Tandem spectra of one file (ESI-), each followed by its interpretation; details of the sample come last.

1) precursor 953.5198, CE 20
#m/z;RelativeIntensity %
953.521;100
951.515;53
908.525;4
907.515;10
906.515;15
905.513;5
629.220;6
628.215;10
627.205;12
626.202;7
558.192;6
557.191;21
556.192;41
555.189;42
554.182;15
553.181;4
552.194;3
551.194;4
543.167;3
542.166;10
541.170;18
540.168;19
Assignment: Neutral losses: CH2O2 to 907.515, CH4S to 905.513. It comes off at 4.5 min.

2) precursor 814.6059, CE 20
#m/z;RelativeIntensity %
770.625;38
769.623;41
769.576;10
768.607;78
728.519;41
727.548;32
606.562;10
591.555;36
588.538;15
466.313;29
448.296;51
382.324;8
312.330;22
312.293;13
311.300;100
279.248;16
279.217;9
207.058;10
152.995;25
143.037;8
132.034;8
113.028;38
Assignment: Ion formula C45H84NO11-; adduct and structure open. Likely class: Sphingolipids. A better scan would help confirm this. It comes off at 4.5 min.
Assigned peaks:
  768.607 = C44H82NO9- (loss of CH2O2)
  606.562 = C42H72NO-
  591.555 = C42H71O-
  588.538 = C38H70NO3-
  448.296 = C22H42NO8-
  312.330 = C20H42NO-
  312.293 = C19H38NO2-
  279.217 = C14H31O5-
  143.037 = C6H7O4-

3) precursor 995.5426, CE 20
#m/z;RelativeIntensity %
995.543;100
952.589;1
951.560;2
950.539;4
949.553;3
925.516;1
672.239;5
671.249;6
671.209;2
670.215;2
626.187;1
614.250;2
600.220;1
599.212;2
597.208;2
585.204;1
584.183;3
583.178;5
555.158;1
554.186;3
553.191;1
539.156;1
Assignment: Not annotated. It comes off at 4.5 min.

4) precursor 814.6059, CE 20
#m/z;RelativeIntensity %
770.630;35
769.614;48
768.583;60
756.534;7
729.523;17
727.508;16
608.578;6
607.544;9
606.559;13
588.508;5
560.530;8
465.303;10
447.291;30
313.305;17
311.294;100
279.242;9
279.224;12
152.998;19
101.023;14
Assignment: Ion formula C45H84NO11-; adduct and structure open. A better scan would help confirm this. It comes off at 4.5 min.
Assigned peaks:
  756.534 = C41H74NO11- (loss of C4H10)
  729.523 = C40H73O11- (loss of C5H11N)
  727.508 = C40H71O11- (loss of C5H13N)
  608.578 = C42H74NO-
  607.544 = C42H71O2-
  606.559 = C42H72NO-
  560.530 = C33H70NO5-
  447.291 = C30H39O3-
  311.294 = C20H39O2-

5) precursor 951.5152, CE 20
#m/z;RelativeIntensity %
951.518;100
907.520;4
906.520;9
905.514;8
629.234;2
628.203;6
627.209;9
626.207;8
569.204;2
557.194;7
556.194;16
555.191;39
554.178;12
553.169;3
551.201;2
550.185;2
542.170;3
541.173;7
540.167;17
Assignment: Neutral losses: CO2 to 907.520, CH2O2 to 905.514. It comes off at 4.5 min.

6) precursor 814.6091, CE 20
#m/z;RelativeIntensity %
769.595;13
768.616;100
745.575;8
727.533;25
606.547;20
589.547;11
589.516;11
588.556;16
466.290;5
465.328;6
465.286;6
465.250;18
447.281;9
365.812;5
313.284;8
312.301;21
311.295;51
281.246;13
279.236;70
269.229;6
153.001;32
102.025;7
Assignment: Ion formula C45H84NO11-; adduct and structure open. A better scan would help confirm this. It comes off at 4.6 min.
Assigned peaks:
  727.533 = C41H75O10- (loss of C4H9NO)
  606.547 = C38H72NO4-
  589.547 = C35H73O6-
  589.516 = C38H69O4-
  311.295 = C20H39O2-
  279.236 = C18H31O2-
  269.229 = C20H29-

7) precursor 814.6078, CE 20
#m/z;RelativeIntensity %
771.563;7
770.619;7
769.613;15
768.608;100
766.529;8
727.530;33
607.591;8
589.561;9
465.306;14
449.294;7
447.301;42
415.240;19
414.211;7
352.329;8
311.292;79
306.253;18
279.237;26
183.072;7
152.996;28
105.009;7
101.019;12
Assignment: Ion formula C45H84NO11-; adduct and structure open. A better scan would help confirm this. It comes off at 4.6 min.
Assigned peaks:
  771.563 = C43H79O11- (loss of C2H5N)
  770.619 = C44H84NO9- (loss of CO2)
  768.608 = C44H82NO9- (loss of CH2O2)
  589.561 = C39H73O3-
  465.306 = C23H45O9-

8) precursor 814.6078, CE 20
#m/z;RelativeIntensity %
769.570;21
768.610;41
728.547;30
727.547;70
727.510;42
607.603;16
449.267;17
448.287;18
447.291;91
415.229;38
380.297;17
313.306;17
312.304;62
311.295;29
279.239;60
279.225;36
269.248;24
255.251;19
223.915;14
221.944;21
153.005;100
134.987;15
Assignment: Tentative composition C45H84NO11-. A better scan would help confirm this. It comes off at 4.6 min.
Assigned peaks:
  728.547 = C44H74NO7- (loss of CH10O4)
  607.603 = C40H79O3-
  447.291 = C30H39O3-
  415.229 = C28H31O3-
  380.297 = C26H38NO-
  311.295 = C20H39O2-
  269.248 = C17H33O2-
  153.005 = C3H5O7-

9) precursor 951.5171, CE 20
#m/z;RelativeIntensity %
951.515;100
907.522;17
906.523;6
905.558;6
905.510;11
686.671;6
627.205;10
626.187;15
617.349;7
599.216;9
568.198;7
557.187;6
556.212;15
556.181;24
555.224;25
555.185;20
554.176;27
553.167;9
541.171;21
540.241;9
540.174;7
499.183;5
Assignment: Neutral losses: CO2 to 907.522, CH2O2 to 905.510. It comes off at 4.6 min.

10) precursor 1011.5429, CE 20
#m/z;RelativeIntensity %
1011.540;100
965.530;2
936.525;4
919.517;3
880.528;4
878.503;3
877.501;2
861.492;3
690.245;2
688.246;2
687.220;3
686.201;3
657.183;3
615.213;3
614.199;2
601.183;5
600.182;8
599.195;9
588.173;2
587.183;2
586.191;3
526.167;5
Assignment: Neutral losses: CH2O2 to 965.530. It comes off at 4.7 min.

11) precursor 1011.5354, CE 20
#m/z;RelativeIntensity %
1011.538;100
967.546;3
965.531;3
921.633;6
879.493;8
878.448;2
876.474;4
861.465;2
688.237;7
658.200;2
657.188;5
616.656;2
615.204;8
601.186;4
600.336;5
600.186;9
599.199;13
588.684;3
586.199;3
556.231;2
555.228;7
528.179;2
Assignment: Neutral losses: CO2 to 967.546, CH2O2 to 965.531, C5H8O4 to 879.493. It comes off at 4.7 min.

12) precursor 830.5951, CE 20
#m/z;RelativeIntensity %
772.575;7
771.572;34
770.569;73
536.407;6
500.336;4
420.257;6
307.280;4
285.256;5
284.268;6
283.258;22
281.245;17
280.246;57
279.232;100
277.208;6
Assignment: Tentatively the lipid PC 36:2 (C44H84NO8P, [M+HCOO]-). It comes off at 4.7 min.
Assigned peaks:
  770.569 = C43H81NO8P- (loss of C2H4O2)
  536.407 = C28H59NO6P-
  500.336 = C23H51NO8P-
  279.232 = C18H31O2-

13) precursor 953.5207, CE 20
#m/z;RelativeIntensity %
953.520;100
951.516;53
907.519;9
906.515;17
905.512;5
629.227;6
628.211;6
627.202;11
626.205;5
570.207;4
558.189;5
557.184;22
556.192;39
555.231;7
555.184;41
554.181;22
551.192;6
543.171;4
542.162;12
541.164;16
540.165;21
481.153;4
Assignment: Neutral losses: CH2O2 to 907.519, CH4S to 905.512. It comes off at 4.8 min.

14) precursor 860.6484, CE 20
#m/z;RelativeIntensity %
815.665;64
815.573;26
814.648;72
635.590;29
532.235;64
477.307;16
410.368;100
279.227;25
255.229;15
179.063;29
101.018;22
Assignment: Tentative composition C47H90NO12-. It comes off at 4.8 min.

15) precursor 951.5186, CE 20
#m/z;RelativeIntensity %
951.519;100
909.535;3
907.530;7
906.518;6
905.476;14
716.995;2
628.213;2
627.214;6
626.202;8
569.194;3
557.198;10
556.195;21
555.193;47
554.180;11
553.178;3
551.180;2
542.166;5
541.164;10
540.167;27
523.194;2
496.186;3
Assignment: Neutral losses: CO2 to 907.530, C2H6O to 905.476. It comes off at 4.8 min.

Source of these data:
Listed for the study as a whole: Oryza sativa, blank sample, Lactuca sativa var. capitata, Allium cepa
Instrument: Waters Xevo G2 Q-Tof
Sample: tissue: leaf, stem; organism: Sesamum indicum; growth med: soil (promix and vermiculite)
Study: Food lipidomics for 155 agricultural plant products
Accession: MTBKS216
